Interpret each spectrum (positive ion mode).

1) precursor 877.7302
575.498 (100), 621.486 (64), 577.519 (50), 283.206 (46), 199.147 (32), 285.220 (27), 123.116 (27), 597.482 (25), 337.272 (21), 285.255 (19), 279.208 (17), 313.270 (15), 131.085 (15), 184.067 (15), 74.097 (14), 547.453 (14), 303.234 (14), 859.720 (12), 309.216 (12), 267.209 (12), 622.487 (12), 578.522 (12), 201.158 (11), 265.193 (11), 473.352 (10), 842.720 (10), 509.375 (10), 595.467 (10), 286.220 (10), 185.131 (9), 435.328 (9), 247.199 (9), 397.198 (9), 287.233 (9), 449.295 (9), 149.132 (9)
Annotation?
Mass differences fit H2O to 859.720. By mass alone: 149.132 C11H17+, 131.085 C10H11+, 123.116 C9H15+.

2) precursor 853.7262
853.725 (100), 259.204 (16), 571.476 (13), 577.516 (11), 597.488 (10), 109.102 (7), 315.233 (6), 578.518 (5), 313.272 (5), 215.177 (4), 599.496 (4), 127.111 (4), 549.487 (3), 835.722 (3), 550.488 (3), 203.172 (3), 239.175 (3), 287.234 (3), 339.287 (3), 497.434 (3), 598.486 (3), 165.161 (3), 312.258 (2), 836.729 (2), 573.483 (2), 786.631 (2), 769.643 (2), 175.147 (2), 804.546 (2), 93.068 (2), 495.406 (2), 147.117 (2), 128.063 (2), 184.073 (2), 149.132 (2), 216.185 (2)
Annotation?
Ion formula C55H97O6+; adduct and structure open.

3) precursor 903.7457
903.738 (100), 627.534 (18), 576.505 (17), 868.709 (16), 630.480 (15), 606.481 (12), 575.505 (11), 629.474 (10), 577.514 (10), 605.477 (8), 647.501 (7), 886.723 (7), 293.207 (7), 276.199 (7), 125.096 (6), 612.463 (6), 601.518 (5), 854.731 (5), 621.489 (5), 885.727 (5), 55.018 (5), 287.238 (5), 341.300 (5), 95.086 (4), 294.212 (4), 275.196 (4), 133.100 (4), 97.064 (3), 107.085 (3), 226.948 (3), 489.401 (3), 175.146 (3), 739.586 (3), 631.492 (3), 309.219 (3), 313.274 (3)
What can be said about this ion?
Best ion formula, uncertain: C59H99O6+.

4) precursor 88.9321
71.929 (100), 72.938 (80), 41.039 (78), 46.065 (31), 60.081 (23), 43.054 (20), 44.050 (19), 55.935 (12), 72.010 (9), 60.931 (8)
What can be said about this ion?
Reads as iron adduct ion (FeHO2+).

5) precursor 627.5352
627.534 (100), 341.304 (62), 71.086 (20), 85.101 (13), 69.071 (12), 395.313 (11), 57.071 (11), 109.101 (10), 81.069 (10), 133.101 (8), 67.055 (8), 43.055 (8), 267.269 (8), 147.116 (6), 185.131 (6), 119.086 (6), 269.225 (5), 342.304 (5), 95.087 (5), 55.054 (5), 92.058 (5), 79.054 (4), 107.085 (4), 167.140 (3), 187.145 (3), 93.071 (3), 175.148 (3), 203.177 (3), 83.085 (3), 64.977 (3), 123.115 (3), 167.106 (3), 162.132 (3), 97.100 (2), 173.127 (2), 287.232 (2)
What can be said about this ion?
Best ion formula, uncertain: C41H71O4+.
Fragment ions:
627.534 precursor
341.304 C21H41O3+
269.225 C20H29+
175.148 C13H19+
167.106 C10H15O2+
147.116 C11H15+
133.101 C10H13+
109.101 C8H13+
107.085 C8H11+
85.101 C6H13+
83.085 C6H11+
79.054 C6H7+
71.086 C5H11+
57.071 C4H9+
55.054 C4H7+
43.055 C3H7+

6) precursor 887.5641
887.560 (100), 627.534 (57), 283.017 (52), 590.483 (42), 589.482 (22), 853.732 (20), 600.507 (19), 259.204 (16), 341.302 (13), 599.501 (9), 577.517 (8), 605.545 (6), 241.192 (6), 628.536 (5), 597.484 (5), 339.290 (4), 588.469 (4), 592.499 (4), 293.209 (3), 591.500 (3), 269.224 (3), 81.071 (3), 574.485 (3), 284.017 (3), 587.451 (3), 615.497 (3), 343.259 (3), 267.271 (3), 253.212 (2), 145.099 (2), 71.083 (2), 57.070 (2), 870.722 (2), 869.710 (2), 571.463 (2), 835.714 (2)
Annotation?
Ion C47H84O13P+, likely [M+H]+ of C47H83O13P; structure open.
Fragment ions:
887.560 precursor
627.534 C41H71O4+
615.497 C39H67O5+
599.501 C39H67O4+
590.483 C37H67O3P+•
589.482 C37H65O5+
587.451 C33H63O8+
577.517 C37H69O4+
339.290 C21H39O3+
57.070 C4H9+

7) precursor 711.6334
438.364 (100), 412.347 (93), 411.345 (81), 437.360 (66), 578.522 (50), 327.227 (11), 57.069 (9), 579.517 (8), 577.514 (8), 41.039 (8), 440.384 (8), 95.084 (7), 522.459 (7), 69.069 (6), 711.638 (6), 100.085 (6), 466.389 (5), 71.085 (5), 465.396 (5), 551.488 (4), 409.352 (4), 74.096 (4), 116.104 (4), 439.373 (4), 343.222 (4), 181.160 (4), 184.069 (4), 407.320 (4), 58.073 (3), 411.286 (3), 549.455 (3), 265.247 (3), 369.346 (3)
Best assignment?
By mass alone: 71.085 C5H11+, 69.069 C5H9+, 41.039 C3H5+.

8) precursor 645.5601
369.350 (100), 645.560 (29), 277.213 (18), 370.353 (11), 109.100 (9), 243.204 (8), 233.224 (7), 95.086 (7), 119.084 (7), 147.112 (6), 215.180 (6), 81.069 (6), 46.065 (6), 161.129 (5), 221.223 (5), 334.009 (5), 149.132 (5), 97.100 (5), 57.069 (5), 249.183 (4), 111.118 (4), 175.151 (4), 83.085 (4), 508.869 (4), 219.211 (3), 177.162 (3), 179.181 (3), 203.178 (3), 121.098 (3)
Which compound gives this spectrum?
By mass alone: 81.069 C6H9+, 46.065 C2H8N+.

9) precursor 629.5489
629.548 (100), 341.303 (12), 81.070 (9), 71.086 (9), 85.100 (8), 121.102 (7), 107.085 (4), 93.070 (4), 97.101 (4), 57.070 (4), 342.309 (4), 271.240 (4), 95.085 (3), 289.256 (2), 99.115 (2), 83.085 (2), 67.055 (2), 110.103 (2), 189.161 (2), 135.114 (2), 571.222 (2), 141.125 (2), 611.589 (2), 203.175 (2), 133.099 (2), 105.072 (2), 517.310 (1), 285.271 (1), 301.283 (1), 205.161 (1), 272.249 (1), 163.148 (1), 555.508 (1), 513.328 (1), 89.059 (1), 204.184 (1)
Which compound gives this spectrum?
By mass alone: 163.148 C12H19+, 107.085 C8H11+, 97.101 C7H13+, 95.085 C7H11+, 93.070 C7H9+, 85.100 C6H13+, 83.085 C6H11+, 81.070 C6H9+, 71.086 C5H11+, 57.070 C4H9+.

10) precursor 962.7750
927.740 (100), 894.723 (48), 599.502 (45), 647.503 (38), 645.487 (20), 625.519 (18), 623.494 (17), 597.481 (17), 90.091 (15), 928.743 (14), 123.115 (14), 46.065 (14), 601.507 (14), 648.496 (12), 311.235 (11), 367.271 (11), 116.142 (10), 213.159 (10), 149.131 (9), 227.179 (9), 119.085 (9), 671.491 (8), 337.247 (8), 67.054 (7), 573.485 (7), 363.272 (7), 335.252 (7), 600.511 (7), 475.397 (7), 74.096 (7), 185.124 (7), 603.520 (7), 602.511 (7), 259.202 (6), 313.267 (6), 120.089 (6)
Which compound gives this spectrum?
By mass alone: 119.085 C9H11+, 90.091 C4H12NO+, 74.096 C4H12N+, 67.054 C5H7+, 46.065 C2H8N+.

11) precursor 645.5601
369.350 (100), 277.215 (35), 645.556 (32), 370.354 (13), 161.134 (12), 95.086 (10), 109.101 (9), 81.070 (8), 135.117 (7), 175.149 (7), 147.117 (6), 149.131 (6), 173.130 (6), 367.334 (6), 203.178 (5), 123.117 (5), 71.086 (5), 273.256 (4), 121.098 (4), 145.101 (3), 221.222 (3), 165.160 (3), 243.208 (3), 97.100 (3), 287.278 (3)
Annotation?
Tentatively the lipid CE 18:4 (C45H72O2, [M+H]+).
Fragment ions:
645.556 precursor
369.350 C27H45+
367.334 C27H43+
277.215 C18H29O2+
273.256 C20H33+
175.149 C13H19+
147.117 C11H15+
135.117 C10H15+
123.117 C9H15+
109.101 C8H13+
95.086 C7H11+
81.070 C6H9+
71.086 C5H11+

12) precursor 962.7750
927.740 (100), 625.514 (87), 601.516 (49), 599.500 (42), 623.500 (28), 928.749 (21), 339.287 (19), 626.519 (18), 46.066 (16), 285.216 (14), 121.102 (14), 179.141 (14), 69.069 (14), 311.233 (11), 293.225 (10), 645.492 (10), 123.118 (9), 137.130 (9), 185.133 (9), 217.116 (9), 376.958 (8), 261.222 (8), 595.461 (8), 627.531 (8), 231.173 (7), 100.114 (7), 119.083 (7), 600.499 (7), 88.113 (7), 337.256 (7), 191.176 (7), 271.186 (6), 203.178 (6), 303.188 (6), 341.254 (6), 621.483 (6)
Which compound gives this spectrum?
Mass differences fit H2O + NH3 to 927.740. By mass alone: 121.102 C9H13+, 69.069 C5H9+.

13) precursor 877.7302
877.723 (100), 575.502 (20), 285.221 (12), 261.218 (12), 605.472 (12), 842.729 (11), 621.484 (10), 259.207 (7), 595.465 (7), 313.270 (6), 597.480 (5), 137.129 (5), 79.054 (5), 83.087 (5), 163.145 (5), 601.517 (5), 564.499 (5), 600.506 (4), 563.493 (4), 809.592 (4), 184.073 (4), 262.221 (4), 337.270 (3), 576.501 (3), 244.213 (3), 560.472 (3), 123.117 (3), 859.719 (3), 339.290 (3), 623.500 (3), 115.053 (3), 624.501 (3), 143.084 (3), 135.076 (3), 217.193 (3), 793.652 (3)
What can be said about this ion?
Mass differences fit H2O to 859.719. By mass alone: 123.117 C9H15+, 115.053 C9H7+, 79.054 C6H7+.

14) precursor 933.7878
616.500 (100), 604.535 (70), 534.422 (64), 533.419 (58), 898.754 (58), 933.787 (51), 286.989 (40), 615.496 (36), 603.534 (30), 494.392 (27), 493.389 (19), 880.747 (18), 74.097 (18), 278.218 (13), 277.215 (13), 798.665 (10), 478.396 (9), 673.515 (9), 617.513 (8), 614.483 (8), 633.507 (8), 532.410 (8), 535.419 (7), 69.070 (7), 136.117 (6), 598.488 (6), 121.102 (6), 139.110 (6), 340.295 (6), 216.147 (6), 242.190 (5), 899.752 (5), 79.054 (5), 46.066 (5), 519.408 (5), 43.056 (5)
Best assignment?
By mass alone: 121.102 C9H13+, 79.054 C6H7+, 74.097 C4H12N+, 69.070 C5H9+.

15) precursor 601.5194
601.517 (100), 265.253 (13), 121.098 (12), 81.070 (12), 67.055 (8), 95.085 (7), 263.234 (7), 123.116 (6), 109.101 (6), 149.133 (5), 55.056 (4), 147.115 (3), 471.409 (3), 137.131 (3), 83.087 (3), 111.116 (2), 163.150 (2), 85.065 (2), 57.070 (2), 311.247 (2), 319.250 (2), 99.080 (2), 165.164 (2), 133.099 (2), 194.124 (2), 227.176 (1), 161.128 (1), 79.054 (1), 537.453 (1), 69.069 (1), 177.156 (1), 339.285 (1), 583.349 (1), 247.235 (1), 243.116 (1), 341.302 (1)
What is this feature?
Best ion formula, uncertain: C39H69O4+.
Fragment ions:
601.517 precursor
265.253 C18H33O+
165.164 C12H21+
123.116 C9H15+
111.116 C8H15+
109.101 C8H13+
99.080 C6H11O+
95.085 C7H11+
85.065 C5H9O+
81.070 C6H9+
79.054 C6H7+
69.069 C5H9+
67.055 C5H7+
57.070 C4H9+

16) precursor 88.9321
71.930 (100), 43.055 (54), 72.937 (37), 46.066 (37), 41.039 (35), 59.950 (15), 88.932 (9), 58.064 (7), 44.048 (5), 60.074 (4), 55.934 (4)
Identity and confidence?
Reads as iron adduct ion (FeHO2+).

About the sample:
Organism or sample type: Homo sapiens
Acquired on: 6545 Q-TOF LC/MS
Title: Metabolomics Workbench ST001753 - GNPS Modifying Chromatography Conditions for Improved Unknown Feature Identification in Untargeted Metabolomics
